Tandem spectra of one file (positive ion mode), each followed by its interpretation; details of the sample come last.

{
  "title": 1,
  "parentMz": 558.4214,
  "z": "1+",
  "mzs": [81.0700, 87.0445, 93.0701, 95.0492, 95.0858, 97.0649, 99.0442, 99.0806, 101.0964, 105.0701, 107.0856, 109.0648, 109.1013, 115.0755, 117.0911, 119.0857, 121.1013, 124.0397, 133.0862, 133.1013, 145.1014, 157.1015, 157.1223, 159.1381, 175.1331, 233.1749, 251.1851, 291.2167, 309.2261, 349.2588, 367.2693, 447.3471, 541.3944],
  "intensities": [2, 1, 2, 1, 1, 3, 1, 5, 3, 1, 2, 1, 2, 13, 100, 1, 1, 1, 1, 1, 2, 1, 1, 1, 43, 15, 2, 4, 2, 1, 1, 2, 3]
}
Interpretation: [M+NH4]+ of C27H56O10; best candidate, uncertain: PPG (9), CC(O)COC(C)COC(C)COC(C)COC(C)COC(C)COC(C)COC(C)COC(C)CO. Class: Organooxygen compounds. Estimated probability 0.67. Eluted at 8.6 min.
Assigned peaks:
  99.0806 C6H11O+
  115.0755 C6H11O2+
  117.0911 C6H13O2+
  175.1331 C9H19O3+
  233.1749 C12H25O4+
Candidates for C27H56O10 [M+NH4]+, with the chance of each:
  PPG (9), CC(O)COC(C)COC(C)COC(C)COC(C)COC(C)COC(C)COC(C)COC(C)CO: 67%
  other: 33%

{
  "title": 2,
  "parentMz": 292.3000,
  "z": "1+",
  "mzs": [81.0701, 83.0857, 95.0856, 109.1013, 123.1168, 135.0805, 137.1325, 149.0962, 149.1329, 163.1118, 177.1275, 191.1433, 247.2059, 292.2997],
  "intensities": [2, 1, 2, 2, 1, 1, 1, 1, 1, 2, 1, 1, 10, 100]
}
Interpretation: Composition C20H38N+; not identified further. This scan alone may not settle the call. Eluted at 9.2 min.

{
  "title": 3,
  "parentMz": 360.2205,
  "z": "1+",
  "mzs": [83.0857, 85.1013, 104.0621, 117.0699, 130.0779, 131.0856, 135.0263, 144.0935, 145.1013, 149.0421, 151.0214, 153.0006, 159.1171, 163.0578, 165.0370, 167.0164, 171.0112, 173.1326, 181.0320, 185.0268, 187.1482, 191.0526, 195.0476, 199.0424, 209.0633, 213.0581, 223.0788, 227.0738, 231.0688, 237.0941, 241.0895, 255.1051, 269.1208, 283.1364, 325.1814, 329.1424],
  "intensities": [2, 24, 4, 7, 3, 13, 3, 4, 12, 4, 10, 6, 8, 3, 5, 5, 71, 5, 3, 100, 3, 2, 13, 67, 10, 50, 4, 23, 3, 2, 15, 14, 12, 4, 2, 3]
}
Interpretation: Likely formula C18H30O4S ([M+NH4]+, ion C18H34NO4S+). Estimated probability 0.79. Eluted at 8.9 min.
Assigned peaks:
  85.1013 C6H13+
  117.0699 C9H9+
  131.0856 C10H11+
  145.1013 C11H13+
  149.0421 C9H9S+
  151.0214 C8H7OS+
  153.0006 C7H5O2S+
  159.1171 C12H15+
  165.0370 C9H9OS+
  167.0164 C8H7O2S+
  171.0112 C7H7O3S+
  173.1326 C13H17+
  185.0268 C8H9O3S+
  195.0476 C10H11O2S+

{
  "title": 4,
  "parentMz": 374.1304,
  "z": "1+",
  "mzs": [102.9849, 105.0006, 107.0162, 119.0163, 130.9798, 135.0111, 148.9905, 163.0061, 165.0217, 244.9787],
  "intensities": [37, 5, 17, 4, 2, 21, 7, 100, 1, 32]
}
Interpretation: Ion formula probably C13H28NO7S2+. Estimated probability 0.71. Eluted at 8.6 min.
Assigned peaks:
  102.9849 C3H3O2S+
  105.0006 C3H5O2S+
  107.0162 C3H7O2S+
  119.0163 C4H7O2S+
  135.0111 C4H7O3S+
  148.9905 C4H5O4S+
  163.0061 C5H7O4S+
  244.9787 C5H9O7S2+
Candidates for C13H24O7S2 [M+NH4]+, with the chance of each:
  COC(=O)CSC(C(=O)OC(C)(C)C)S(=O)(=O)OC(C)(C)C (in silico): 10%
  other: 90%

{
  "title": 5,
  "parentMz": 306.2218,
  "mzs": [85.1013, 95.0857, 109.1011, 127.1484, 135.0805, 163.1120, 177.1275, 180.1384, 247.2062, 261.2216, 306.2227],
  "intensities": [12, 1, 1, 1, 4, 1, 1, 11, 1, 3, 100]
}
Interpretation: Fragments with one fitting formula: 127.1484 C9H19+, 109.1011 C8H13+, 95.0857 C7H11+, 85.1013 C6H13+. No formula scored well. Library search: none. Eluted at 9.1 min.

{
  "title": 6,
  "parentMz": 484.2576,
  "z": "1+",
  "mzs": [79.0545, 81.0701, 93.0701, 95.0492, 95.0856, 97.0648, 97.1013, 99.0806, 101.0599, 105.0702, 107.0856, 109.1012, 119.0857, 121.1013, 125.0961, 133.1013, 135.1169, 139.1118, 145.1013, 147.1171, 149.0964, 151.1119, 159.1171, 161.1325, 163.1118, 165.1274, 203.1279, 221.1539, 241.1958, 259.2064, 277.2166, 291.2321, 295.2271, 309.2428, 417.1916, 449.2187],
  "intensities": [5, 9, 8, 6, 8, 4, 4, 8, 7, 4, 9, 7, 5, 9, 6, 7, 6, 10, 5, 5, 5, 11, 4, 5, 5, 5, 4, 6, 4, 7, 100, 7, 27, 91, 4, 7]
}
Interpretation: Likely formula C21H38O9S ([M+NH4]+, ion C21H42NO9S+). Estimated probability 0.80. Eluted at 8.7 min.
Assigned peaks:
  79.0545 C6H7+
  81.0701 C6H9+
  93.0701 C7H9+
  95.0492 C6H7O+
  95.0856 C7H11+
  97.1013 C7H13+
  99.0806 C6H11O+
  101.0599 C5H9O2+
  107.0856 C8H11+
  109.1012 C8H13+
  119.0857 C9H11+
  121.1013 C9H13+
  125.0961 C8H13O+
  133.1013 C10H13+
  135.1169 C10H15+
  139.1118 C9H15O+
  145.1013 C11H13+
  147.1171 C11H15+
  149.0964 C10H13O+
  151.1119 C10H15O+
  161.1325 C12H17+
  163.1118 C11H15O+
  165.1274 C11H17O+
  203.1279 C10H19O4+
  221.1539 C14H21O2+
  259.2064 C18H27O+
  277.2166 C18H29O2+
  291.2321 C19H31O2+
  295.2271 C18H31O3+
  309.2428 C19H33O3+

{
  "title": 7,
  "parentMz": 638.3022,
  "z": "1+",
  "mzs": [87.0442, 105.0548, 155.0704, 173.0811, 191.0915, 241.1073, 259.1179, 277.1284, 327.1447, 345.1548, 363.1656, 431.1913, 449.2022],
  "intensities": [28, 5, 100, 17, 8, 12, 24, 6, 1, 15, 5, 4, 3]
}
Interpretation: [M+NH4]+ of C28H44O15, probably CC(O)CC(=O)OC(C)CC(=O)OC(C)CC(=O)OC(C)CC(=O)OC(C)CC(=O)OC(C)CC(=O)OC(C)CC(=O)O. Class: Carboxylic acids and derivatives. Estimated probability 0.75. Eluted at 8.9 min.
Assigned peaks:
  87.0442 C4H7O2+
  105.0548 C4H9O3+
  155.0704 C8H11O3+
  173.0811 C8H13O4+
  191.0915 C8H15O5+
  241.1073 C12H17O5+
  259.1179 C12H19O6+
  277.1284 C12H21O7+
  345.1548 C16H25O8+
  363.1656 C16H27O9+
Candidates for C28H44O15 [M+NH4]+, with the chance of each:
  CC(O)CC(=O)OC(C)CC(=O)OC(C)CC(=O)OC(C)CC(=O)OC(C)CC(=O)OC(C)CC(=O)OC(C)CC(=O)O: 75%
  other: 25%

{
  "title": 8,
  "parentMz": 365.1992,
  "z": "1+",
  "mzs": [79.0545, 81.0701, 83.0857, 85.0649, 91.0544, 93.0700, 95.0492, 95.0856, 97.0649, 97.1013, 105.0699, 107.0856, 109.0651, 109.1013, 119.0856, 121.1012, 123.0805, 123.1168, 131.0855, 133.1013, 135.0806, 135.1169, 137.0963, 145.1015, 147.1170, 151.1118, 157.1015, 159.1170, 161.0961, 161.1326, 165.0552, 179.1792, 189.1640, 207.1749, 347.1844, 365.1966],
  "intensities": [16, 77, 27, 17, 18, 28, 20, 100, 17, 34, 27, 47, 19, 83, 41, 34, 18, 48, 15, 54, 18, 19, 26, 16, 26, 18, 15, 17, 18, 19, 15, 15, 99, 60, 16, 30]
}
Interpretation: Fragments with one fitting formula: 161.1326 C12H17+, 159.1170 C12H15+, 157.1015 C12H13+, 151.1118 C10H15O+, 147.1170 C11H15+, 145.1015 C11H13+, 137.0963 C9H13O+, 135.1169 C10H15+, 135.0806 C9H11O+, 133.1013 C10H13+, 131.0855 C10H11+, 123.1168 C9H15+, 123.0805 C8H11O+, 121.1012 C9H13+, 119.0856 C9H11+, 109.1013 C8H13+, 109.0651 C7H9O+, 107.0856 C8H11+, 105.0699 C8H9+, 97.1013 C7H13+, 97.0649 C6H9O+, 95.0856 C7H11+, 95.0492 C6H7O+, 93.0700 C7H9+, 91.0544 C7H7+, 85.0649 C5H9O+, 83.0857 C6H11+, 81.0701 C6H9+, 79.0545 C6H7+. Candidate ion formulas, none certain: C20H30ClN2O2+, score 0.31. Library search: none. Eluted at 8.9 min.

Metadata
Source given for the study: environmental samples
Mass spectrometer: Q Exactive
Study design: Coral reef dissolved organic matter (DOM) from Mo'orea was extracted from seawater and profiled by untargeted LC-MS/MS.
Setting: coral reef, Mo'orea
Material: seawater DOM (PPL extract)
Method: Q Exactive LC-MS/MS, PPL extract
Data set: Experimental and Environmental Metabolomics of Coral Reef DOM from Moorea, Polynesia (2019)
